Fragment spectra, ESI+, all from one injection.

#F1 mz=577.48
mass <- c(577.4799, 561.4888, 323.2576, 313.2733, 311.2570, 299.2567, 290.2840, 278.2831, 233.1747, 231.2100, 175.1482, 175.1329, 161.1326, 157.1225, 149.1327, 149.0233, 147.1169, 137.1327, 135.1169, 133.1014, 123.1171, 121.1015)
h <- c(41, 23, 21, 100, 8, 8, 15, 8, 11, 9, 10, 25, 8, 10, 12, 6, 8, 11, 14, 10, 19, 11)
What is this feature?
Small ions: 161.1326 C12H17+, 149.1327 C11H17+, 147.1169 C11H15+, 137.1327 C10H17+, 135.1169 C10H15+, 123.1171 C9H15+, 121.1015 C9H13+. No confident formula. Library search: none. Retention 58.5 min.

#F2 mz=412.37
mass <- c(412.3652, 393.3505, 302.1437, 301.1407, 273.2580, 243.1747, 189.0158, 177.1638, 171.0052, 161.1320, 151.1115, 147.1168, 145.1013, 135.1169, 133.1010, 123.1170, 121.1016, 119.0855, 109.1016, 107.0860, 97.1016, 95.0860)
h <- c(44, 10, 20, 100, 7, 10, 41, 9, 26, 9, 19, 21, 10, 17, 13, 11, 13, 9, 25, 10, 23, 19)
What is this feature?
Small ions: 145.1013 C11H13+, 135.1169 C10H15+, 123.1170 C9H15+, 121.1016 C9H13+, 119.0855 C9H11+, 109.1016 C8H13+, 107.0860 C8H11+, 97.1016 C7H13+, 95.0860 C7H11+. No confident formula. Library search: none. Retention 58.4 min.

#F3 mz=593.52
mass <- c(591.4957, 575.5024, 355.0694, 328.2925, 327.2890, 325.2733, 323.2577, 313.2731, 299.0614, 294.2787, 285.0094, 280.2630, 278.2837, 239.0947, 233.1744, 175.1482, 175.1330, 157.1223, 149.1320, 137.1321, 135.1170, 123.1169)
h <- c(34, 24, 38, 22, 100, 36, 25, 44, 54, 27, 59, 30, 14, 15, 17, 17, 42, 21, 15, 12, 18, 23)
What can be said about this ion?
Small ions: 135.1170 C10H15+, 123.1169 C9H15+. No confident formula. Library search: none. Retention 58.5 min.

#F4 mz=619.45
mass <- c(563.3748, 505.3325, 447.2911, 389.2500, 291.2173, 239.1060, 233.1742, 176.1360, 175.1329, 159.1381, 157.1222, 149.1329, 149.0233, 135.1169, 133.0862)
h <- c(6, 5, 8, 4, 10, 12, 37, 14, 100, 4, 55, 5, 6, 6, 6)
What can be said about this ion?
Small ions: 135.1169 C10H15+. No confident formula. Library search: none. Retention 58.4 min.

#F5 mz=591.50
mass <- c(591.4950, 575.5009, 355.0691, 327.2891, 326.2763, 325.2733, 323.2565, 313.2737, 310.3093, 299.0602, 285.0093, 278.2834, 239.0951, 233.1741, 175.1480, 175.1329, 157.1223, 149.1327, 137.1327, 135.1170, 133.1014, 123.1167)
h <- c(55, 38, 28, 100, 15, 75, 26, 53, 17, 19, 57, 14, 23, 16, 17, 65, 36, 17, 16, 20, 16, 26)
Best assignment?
Small ions: 149.1327 C11H17+, 137.1327 C10H17+, 135.1170 C10H15+. No confident formula. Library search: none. Retention 58.4 min.

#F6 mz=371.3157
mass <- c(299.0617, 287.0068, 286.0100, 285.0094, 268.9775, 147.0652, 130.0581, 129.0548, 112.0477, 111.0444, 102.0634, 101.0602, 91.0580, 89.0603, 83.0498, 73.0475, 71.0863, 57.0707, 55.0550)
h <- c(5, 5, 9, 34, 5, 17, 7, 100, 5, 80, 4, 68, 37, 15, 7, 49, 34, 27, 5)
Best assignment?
Small ions: 129.0548 C6H9O3+, 111.0444 C6H7O2+, 101.0602 C5H9O2+, 89.0603 C4H9O2+, 83.0498 C5H7O+, 71.0863 C5H11+, 55.0550 C4H7+. No confident formula. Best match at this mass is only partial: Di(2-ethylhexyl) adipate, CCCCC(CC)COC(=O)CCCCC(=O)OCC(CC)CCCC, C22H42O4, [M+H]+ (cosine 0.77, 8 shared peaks). Retention 58.5 min.

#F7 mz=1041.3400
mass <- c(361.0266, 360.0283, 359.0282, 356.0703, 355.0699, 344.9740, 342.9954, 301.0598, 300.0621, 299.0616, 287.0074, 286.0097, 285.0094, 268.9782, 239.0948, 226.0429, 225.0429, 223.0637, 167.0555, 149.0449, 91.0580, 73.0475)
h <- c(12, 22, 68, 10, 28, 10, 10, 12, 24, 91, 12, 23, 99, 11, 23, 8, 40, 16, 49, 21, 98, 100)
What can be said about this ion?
Reads as siloxane background ion. Retention 58.4 min.

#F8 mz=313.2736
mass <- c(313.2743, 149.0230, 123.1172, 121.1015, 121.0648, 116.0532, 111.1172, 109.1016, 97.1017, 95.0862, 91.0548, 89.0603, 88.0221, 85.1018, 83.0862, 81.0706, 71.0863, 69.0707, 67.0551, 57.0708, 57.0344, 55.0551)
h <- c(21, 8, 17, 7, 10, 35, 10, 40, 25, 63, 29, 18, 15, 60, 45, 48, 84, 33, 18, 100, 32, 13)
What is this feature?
Small ions: 123.1172 C9H15+, 111.1172 C8H15+, 109.1016 C8H13+, 97.1017 C7H13+, 95.0862 C7H11+, 91.0548 C7H7+, 89.0603 C4H9O2+, 85.1018 C6H13+, 83.0862 C6H11+, 81.0706 C6H9+, 71.0863 C5H11+, 69.0707 C5H9+, 67.0551 C5H7+, 55.0551 C4H7+. No confident formula. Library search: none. Retention 58.6 min.

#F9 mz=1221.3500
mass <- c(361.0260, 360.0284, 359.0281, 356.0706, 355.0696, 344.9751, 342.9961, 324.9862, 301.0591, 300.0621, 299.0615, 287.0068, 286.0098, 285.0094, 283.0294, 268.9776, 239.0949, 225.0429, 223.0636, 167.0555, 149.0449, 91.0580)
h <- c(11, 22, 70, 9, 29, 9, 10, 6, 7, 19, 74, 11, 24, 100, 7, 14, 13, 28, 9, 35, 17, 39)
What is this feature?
Reads as siloxane background ion. Retention 58.3 min.

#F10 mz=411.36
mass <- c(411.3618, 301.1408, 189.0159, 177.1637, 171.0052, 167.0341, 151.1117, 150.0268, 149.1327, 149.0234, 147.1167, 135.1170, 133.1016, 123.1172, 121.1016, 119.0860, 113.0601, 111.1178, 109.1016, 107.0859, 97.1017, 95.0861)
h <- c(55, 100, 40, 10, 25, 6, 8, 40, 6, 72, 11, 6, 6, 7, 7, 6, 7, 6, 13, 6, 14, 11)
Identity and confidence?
Small ions: 149.1327 C11H17+, 135.1170 C10H15+, 123.1172 C9H15+, 121.1016 C9H13+, 119.0860 C9H11+, 113.0601 C6H9O2+, 111.1178 C8H15+, 109.1016 C8H13+, 107.0859 C8H11+, 97.1017 C7H13+, 95.0861 C7H11+. No confident formula. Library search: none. Retention 58.3 min.

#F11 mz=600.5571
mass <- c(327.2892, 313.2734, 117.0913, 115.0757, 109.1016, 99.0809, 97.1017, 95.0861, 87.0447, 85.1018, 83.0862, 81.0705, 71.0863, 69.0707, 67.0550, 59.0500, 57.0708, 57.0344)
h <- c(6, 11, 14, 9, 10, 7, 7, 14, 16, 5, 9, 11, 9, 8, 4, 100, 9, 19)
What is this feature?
Small ions: 117.0913 C6H13O2+, 115.0757 C6H11O2+, 109.1016 C8H13+, 99.0809 C6H11O+, 97.1017 C7H13+, 95.0861 C7H11+, 87.0447 C4H7O2+, 85.1018 C6H13+, 83.0862 C6H11+, 81.0705 C6H9+, 71.0863 C5H11+, 69.0707 C5H9+, 59.0500 C3H7O+. No confident formula. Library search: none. Retention 58.5 min.

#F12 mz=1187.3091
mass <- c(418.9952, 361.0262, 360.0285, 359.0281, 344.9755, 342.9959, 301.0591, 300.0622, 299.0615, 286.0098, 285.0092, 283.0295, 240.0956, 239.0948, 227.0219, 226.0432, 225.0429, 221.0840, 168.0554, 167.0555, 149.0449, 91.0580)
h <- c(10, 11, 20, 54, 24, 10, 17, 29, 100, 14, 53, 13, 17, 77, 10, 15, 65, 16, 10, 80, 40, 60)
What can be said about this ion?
Reads as siloxane background ion. Retention 58.3 min.

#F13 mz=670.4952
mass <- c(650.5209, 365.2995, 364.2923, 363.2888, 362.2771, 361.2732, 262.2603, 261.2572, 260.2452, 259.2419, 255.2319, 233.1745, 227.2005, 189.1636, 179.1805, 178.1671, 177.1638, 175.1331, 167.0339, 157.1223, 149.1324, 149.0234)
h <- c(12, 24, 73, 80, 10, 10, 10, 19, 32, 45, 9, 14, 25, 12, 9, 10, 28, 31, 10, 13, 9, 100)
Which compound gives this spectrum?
No confident formula. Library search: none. Retention 58.4 min.

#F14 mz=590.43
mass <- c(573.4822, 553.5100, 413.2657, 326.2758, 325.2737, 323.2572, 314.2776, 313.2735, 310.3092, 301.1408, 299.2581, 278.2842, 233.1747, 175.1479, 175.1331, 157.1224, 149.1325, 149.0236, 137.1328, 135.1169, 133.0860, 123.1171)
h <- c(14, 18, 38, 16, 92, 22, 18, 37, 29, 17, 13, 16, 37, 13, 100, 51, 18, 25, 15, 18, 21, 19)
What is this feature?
Small ions: 149.1325 C11H17+, 137.1328 C10H17+, 135.1169 C10H15+, 123.1171 C9H15+. No confident formula. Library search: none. Retention 58.3 min.

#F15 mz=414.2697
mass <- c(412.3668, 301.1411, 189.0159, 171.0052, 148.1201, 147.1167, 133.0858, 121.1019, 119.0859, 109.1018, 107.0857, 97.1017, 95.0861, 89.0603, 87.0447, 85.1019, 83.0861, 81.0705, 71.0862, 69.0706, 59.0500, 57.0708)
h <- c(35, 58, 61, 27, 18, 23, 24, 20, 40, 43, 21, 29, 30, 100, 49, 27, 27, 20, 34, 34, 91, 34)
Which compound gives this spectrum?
Small ions: 121.1019 C9H13+, 119.0859 C9H11+, 109.1018 C8H13+, 107.0857 C8H11+, 97.1017 C7H13+, 95.0861 C7H11+, 89.0603 C4H9O2+, 87.0447 C4H7O2+, 85.1019 C6H13+, 83.0861 C6H11+, 81.0705 C6H9+, 71.0862 C5H11+, 69.0706 C5H9+, 59.0500 C3H7O+. No confident formula. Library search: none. Retention 58.5 min.

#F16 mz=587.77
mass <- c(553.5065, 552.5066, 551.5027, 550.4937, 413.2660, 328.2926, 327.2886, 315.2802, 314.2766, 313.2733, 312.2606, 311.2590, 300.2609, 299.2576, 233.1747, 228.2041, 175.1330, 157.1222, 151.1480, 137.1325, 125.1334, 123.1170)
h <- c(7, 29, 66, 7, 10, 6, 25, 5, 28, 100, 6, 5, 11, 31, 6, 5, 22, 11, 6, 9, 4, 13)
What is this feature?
Small ions: 137.1325 C10H17+, 123.1170 C9H15+. No confident formula. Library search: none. Retention 58.4 min.

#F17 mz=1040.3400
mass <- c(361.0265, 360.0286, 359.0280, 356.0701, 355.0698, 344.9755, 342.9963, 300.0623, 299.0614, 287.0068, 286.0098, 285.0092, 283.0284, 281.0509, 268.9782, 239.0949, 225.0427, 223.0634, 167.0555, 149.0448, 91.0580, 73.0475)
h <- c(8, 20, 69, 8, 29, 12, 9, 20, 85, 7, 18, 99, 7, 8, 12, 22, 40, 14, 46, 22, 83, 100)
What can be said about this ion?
Reads as siloxane background ion. Retention 58.5 min.

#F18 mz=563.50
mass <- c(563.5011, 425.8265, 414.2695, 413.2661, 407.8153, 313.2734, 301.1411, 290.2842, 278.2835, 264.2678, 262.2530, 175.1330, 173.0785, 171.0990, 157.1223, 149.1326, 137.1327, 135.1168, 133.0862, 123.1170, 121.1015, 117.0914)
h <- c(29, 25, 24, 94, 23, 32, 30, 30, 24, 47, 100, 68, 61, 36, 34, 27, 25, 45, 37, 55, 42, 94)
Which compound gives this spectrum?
Small ions: 149.1326 C11H17+, 137.1327 C10H17+, 135.1168 C10H15+, 123.1170 C9H15+, 121.1015 C9H13+, 117.0914 C6H13O2+. No confident formula. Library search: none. Retention 58.6 min.

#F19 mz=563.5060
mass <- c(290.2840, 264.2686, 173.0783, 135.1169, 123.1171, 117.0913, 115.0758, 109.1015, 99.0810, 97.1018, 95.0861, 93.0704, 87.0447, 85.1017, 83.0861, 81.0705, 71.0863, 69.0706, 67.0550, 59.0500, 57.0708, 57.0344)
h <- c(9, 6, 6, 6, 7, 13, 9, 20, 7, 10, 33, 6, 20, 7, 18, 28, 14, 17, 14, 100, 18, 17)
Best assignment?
Small ions: 135.1169 C10H15+, 123.1171 C9H15+, 117.0913 C6H13O2+, 115.0758 C6H11O2+, 109.1015 C8H13+, 99.0810 C6H11O+, 97.1018 C7H13+, 95.0861 C7H11+, 93.0704 C7H9+, 87.0447 C4H7O2+, 85.1017 C6H13+, 83.0861 C6H11+, 81.0705 C6H9+, 71.0863 C5H11+, 69.0706 C5H9+, 67.0550 C5H7+, 59.0500 C3H7O+. No confident formula. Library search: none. Retention 58.4 min.

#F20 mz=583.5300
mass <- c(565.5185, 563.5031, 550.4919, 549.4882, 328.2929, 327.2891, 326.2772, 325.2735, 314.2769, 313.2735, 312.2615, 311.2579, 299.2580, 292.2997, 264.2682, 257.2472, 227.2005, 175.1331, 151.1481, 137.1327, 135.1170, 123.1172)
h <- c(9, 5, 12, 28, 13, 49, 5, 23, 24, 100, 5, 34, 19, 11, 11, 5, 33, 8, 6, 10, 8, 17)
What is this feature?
Small ions: 137.1327 C10H17+, 135.1170 C10H15+, 123.1172 C9H15+. No confident formula. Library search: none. Retention 58.5 min.

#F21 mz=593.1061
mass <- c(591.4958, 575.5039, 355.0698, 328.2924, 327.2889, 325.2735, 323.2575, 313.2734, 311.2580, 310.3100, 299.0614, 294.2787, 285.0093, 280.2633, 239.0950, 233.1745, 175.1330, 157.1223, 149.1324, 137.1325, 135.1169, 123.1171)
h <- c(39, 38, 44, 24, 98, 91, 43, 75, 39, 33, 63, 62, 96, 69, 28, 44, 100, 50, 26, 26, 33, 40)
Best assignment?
Small ions: 137.1325 C10H17+, 135.1169 C10H15+, 123.1171 C9H15+. No confident formula. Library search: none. Retention 58.3 min.

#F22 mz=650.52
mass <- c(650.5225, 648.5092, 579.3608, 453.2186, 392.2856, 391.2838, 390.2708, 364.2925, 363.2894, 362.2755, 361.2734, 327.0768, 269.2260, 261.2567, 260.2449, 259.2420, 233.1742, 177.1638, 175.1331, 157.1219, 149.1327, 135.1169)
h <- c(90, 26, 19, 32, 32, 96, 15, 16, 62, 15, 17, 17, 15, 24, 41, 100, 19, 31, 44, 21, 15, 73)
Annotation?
Small ions: 149.1327 C11H17+, 135.1169 C10H15+. No confident formula. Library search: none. Retention 58.5 min.

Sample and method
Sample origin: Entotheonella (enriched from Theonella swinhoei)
Acquired on: Q Exactive
Dataset: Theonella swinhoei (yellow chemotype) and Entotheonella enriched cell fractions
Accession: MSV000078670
